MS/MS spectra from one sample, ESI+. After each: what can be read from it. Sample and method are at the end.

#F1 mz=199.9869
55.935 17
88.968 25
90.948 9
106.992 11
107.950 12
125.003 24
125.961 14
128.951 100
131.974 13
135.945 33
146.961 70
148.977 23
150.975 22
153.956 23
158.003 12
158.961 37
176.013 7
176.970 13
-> Reads as inorganic or metal-containing ion. (p = 0.80). RT = 3.0 min

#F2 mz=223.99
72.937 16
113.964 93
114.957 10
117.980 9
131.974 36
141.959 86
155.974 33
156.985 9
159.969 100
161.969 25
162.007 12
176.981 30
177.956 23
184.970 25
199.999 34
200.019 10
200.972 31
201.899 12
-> Reads as inorganic or metal-containing ion. (p = 0.80). RT = 3.0 min

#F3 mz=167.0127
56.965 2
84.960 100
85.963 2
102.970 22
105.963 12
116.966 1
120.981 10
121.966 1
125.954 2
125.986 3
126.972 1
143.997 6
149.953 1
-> Reads as inorganic or metal-containing ion. (p = 0.80). RT = 3.0 min

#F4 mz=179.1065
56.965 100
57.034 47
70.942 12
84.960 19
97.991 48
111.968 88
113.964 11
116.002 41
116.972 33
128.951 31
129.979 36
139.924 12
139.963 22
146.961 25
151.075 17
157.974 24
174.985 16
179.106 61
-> Formula: undetermined. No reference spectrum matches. RT = 3.0 min

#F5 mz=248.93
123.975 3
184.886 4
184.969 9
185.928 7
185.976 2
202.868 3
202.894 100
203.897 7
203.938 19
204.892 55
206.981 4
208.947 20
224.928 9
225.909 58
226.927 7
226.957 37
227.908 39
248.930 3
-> Reads as inorganic or metal-containing ion. (p = 0.80). RT = 3.0 min

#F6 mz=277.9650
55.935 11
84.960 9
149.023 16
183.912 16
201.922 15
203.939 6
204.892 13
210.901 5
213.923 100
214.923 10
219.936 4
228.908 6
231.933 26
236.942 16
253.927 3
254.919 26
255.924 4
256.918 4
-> Reads as inorganic or metal-containing ion. (p = 0.80). RT = 3.1 min

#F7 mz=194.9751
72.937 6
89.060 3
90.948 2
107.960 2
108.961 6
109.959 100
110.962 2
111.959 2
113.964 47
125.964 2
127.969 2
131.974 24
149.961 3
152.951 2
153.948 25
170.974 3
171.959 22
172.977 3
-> Reads as inorganic or metal-containing ion. (p = 0.80). RT = 3.1 min

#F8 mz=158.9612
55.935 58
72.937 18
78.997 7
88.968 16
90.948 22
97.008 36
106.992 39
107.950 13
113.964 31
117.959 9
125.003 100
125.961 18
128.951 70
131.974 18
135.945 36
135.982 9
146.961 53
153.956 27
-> Reads as inorganic or metal-containing ion. (p = 0.80). RT = 3.1 min

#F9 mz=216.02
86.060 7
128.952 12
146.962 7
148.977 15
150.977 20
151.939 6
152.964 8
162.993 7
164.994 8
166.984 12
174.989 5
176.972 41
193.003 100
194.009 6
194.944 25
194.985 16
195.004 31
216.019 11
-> Reads as inorganic or metal-containing ion. (p = 0.80). RT = 3.1 min

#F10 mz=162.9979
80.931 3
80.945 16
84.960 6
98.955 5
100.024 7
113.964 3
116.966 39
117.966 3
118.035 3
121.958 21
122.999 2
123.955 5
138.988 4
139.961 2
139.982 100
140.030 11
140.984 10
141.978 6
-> Reads as inorganic or metal-containing ion. (p = 0.80). RT = 3.1 min

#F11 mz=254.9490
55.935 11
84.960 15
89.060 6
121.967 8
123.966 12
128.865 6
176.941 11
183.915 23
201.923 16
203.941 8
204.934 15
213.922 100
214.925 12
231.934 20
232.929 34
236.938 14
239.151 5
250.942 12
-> Reads as inorganic or metal-containing ion. (p = 0.80). RT = 3.1 min

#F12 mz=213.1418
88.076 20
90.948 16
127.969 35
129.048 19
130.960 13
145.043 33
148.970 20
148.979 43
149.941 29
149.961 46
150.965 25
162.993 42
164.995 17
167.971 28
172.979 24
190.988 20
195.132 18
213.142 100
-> Formula: undetermined. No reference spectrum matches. RT = 3.1 min

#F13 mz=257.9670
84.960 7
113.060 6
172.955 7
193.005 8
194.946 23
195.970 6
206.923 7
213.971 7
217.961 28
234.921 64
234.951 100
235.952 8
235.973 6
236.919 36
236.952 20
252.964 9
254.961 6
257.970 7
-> Reads as inorganic or metal-containing ion. This scan alone may not settle the call. (p = 0.60). RT = 3.1 min

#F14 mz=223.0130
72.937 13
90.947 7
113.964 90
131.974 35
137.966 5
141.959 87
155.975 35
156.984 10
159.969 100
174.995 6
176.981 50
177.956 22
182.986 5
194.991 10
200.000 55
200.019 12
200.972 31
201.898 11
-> Reads as inorganic or metal-containing ion. (p = 0.80). RT = 3.1 min

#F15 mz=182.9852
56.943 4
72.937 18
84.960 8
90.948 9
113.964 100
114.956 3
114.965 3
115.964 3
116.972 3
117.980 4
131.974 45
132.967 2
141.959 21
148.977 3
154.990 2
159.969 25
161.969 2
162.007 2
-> Reads as inorganic or metal-containing ion. (p = 0.80). RT = 3.2 min

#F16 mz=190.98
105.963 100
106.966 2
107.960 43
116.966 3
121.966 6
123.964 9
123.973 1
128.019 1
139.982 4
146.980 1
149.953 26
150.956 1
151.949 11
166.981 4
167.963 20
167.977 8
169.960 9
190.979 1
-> Reads as inorganic or metal-containing ion. (p = 0.80). RT = 3.2 min

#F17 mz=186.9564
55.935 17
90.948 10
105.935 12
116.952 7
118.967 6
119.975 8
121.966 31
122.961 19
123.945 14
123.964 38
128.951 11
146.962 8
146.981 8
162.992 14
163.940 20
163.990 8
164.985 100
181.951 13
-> Reads as inorganic or metal-containing ion. (p = 0.80). RT = 3.2 min

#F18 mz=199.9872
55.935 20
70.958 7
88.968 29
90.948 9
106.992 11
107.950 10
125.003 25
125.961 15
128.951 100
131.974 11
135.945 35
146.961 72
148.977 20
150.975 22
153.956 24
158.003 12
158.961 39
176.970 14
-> Reads as inorganic or metal-containing ion. (p = 0.80). RT = 3.2 min

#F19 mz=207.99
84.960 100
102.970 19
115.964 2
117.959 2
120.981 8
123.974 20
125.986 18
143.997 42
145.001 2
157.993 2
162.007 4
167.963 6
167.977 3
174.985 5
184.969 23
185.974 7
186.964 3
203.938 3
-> Reads as inorganic or metal-containing ion. (p = 0.80). RT = 3.2 min

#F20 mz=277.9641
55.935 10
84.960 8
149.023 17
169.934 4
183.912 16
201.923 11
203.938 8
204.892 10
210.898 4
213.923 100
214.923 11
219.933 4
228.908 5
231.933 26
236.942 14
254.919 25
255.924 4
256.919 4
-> Reads as inorganic or metal-containing ion. (p = 0.80). RT = 3.2 min

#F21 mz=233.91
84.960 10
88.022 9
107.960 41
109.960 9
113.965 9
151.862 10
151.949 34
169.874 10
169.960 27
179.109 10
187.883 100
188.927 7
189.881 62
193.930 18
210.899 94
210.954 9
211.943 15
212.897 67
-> Reads as inorganic or metal-containing ion. (p = 0.80). RT = 3.2 min

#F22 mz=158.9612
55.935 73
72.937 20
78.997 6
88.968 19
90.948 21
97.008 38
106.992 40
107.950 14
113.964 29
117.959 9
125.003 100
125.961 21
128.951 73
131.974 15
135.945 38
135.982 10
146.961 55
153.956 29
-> Reads as inorganic or metal-containing ion. (p = 0.80). RT = 3.3 min

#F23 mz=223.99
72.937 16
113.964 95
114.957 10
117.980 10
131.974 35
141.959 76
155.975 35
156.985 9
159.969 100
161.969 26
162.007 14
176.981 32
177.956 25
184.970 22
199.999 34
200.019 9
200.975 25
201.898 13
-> Reads as inorganic or metal-containing ion. (p = 0.80). RT = 3.3 min

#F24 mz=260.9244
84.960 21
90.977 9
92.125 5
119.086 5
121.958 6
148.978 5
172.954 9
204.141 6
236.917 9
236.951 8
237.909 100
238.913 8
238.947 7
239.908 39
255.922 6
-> Reads as inorganic or metal-containing ion. This scan alone may not settle the call. (p = 0.78). RT = 3.3 min

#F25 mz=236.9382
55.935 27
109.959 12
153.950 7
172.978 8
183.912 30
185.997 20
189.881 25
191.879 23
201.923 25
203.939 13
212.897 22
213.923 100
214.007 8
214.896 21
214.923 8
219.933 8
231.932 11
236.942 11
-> Reads as inorganic or metal-containing ion. This scan alone may not settle the call. (p = 0.78). RT = 3.3 min

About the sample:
MS platform: Q Exactive
Preparation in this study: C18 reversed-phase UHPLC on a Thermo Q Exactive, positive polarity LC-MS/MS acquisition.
Run type: pooled QC
Method: C18 RP-UHPLC, positive mode, Q Exactive
Data set: ONR HumanStudy
Repository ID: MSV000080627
